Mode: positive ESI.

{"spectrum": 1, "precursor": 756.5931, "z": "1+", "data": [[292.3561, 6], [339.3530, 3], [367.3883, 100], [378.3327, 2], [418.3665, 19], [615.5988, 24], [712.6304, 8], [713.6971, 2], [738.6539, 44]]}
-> Best ion formula, uncertain: C43H83NO7P+. A better scan would help confirm this. Much of the strong signal is not assigned to this ion. Retention time: 1387 s.

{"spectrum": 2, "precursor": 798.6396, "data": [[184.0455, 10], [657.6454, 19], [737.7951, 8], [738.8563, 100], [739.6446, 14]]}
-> Best ion formula, uncertain: C46H89NO7P+. A better scan would help confirm this. Much of the strong signal is not assigned to this ion. Retention time: 1387 s.

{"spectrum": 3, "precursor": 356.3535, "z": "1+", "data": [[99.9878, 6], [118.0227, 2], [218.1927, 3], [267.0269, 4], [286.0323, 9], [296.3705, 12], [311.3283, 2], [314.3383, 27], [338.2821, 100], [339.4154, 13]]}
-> Best ion formula, uncertain: C22H46NO2+. Much of the strong signal is not assigned to this ion. Retention time: 1389 s.

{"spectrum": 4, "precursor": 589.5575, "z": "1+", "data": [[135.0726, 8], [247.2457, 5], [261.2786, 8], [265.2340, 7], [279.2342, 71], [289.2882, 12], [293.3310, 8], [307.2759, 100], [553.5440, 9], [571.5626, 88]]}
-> Composition C39H73O3+; not identified further. A better scan would help confirm this. Much of the strong signal is not assigned to this ion. Retention time: 1389 s.

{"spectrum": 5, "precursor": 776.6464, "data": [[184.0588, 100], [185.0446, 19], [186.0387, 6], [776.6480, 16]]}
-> Best ion formula, uncertain: C44H89NO7P+. The selected precursor is its M+2 isotope peak. Retention time: 1390 s.

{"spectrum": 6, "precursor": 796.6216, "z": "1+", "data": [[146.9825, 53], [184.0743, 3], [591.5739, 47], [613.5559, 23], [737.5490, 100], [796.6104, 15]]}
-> Best ion formula, uncertain: C44H88NNaO7P+. Class: Glycerophospholipids. (p = 0.80). Retention time: 1390 s.
Peak assignments: 146.9825: C2H5NaO4P+; 613.5559: C39H74NaO3+; 737.5490: C41H79NaO7P+ (C3H9N lost)

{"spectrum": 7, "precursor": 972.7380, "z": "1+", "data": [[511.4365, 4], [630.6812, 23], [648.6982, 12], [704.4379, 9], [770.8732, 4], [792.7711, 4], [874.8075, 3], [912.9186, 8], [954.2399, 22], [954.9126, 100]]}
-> Best ion formula, uncertain: C54H102NO13+. A better scan would help confirm this. Much of the strong signal is not assigned to this ion. Retention time: 1391 s.

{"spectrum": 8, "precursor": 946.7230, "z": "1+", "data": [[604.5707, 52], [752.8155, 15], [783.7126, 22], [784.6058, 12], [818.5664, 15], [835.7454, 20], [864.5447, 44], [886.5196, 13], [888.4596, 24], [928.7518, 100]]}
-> Best ion formula, uncertain: C52H100NO13+. A better scan would help confirm this. Retention time: 1396 s.

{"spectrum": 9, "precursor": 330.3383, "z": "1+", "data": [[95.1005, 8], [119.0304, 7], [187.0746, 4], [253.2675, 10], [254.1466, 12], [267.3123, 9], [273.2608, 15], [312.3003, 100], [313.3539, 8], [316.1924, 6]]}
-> Best ion formula, uncertain: C20H44NO2+. Retention time: 1399 s.

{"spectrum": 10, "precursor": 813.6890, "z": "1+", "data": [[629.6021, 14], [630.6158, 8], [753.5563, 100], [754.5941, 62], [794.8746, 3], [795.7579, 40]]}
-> Best ion formula, uncertain: C47H94N2O6P+. A better scan would help confirm this. Much of the strong signal is not assigned to this ion. Retention time: 1400 s.

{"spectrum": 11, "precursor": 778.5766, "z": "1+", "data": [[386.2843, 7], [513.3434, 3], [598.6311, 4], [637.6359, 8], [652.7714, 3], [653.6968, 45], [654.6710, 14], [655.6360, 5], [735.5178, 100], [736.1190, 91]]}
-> Best ion formula, uncertain: C43H82NNaO7P+. A better scan would help confirm this. Much of the strong signal is not assigned to this ion. Retention time: 1401 s.

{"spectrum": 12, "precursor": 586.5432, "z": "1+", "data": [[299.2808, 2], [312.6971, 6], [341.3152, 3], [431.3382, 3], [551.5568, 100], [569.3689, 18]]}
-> Composition C35H72NO5+; not identified further. A better scan would help confirm this. Much of the strong signal is not assigned to this ion. Retention time: 1404 s.

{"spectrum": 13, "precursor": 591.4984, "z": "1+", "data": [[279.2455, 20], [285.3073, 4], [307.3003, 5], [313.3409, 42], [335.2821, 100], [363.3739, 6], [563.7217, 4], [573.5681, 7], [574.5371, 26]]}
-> Best ion formula, uncertain: C35H68NaO5+. Another ion of the same compound would help confirm this. (p = 0.72). Retention time: 1405 s.
Peak assignments: 307.3003: C21H39O+; 335.2821: C18H39O5+

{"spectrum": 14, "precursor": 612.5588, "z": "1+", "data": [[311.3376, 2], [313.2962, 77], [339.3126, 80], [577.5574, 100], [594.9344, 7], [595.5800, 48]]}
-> Composition C37H74NO5+; not identified further. A better scan would help confirm this. Retention time: 1405 s.

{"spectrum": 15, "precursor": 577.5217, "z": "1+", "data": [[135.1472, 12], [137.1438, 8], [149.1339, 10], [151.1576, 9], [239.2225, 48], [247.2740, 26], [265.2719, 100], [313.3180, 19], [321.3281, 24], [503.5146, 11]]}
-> Best ion formula, uncertain: C37H69O4+. Much of the strong signal is not assigned to this ion. Retention time: 1406 s.

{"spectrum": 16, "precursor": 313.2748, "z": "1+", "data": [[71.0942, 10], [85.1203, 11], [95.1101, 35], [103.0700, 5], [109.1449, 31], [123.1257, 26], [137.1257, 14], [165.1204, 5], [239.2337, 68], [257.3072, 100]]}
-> Best ion formula, uncertain: C19H37O3+. A better scan would help confirm this. Much of the strong signal is not assigned to this ion. Retention time: 1408 s.

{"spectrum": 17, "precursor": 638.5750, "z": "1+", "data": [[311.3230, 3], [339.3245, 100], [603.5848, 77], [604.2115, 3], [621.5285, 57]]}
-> Composition C39H76NO5+; not identified further. A better scan would help confirm this. Retention time: 1411 s.

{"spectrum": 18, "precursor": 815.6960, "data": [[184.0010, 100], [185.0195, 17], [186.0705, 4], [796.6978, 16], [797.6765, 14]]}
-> Tentatively the lipid SM 42:2;O2 (C47H93N2O6P, [M+H]+). The selected precursor is its M+2 isotope peak. (p = 0.51). Retention time: 1418 s.

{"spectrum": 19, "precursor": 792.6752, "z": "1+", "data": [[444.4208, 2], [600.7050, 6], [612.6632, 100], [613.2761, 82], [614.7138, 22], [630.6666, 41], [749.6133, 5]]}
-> Composition C48H90NO7+; not identified further. A better scan would help confirm this. Retention time: 1419 s.

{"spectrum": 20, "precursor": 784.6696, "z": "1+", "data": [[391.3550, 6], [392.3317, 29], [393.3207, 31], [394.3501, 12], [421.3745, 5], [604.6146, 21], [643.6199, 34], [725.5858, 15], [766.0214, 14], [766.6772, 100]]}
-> Best ion formula, uncertain: C46H90NO8+. Retention time: 1421 s.

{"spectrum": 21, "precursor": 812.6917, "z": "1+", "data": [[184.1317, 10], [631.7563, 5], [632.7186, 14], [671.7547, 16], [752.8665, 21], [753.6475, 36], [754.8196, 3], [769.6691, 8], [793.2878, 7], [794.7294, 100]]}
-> Best ion formula, uncertain: C48H92NO8+. The selected precursor is its M+2 isotope peak. Retention time: 1422 s.

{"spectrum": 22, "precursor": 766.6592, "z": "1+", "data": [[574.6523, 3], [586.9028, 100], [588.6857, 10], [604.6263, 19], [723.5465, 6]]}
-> Composition C46H88NO7+; not identified further. A better scan would help confirm this. Much of the strong signal is not assigned to this ion. Retention time: 1422 s.

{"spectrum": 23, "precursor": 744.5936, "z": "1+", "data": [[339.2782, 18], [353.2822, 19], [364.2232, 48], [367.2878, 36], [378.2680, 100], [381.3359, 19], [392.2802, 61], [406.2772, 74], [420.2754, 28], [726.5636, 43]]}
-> Best ion formula, uncertain: C42H83NO7P+. A better scan would help confirm this. Retention time: 1426 s.

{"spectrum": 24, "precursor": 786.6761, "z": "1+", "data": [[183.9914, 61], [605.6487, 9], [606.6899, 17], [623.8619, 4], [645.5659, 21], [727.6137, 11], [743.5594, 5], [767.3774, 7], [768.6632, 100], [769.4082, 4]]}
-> Best ion formula, uncertain: C46H90NO8+. The selected precursor is its M+2 isotope peak. Retention time: 1426 s.

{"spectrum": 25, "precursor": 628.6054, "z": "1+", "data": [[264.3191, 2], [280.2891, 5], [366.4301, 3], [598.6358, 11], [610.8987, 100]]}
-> Composition C42H78NO2+; not identified further. A better scan would help confirm this. Much of the strong signal is not assigned to this ion. Retention time: 1427 s.

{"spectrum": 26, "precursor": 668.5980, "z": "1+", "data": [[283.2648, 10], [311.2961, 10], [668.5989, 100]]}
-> Likely the lipid Cer 42:3;O2 (C42H79NO3, [M+Na]+). Another ion of the same compound would help confirm this. (p = 0.83). Retention time: 1428 s.
Peak assignments: 283.2648: C18H35O2+; 311.2961: C20H39O2+; 668.5989: precursor

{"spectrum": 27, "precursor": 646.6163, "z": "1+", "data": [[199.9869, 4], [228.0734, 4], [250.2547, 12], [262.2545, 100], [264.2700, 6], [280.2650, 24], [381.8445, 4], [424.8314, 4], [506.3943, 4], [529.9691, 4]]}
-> Likely formula C42H79NO3 ([M+H]+, ion C42H80NO3+). A better scan would help confirm this. (p = 0.88). Retention time: 1429 s.
Peak assignments: 250.2547: C17H32N+; 262.2545: C18H32N+; 264.2700: C18H34N+; 280.2650: C18H34NO+

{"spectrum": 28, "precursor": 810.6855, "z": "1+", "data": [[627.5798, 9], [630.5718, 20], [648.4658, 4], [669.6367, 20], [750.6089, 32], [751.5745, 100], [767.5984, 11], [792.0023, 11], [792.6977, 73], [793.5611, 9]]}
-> Best ion formula, uncertain: C48H92NO8+. A better scan would help confirm this. Much of the strong signal is not assigned to this ion. Retention time: 1430 s.

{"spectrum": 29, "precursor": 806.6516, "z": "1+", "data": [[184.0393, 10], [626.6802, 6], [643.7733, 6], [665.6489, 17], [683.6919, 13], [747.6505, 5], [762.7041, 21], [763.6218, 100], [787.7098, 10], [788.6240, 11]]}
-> Best ion formula, uncertain: C46H89NNaO8+. Another ion of the same compound would help confirm this. Retention time: 1431 s.

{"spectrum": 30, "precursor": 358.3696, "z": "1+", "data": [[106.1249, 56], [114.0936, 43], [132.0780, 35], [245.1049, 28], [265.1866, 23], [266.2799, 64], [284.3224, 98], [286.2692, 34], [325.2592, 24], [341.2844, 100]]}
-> Best ion formula, uncertain: C22H48NO2+. Retention time: 1433 s.

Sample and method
Source: Homo sapiens
Acquired on: LTQ Orbitrap Velos
Study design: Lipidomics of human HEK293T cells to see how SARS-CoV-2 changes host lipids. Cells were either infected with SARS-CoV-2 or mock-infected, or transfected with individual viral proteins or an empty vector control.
Sample: material: cells; strain: HEK293T; time: 48 h; treatment: viral protein NSP6 plasmid
Study: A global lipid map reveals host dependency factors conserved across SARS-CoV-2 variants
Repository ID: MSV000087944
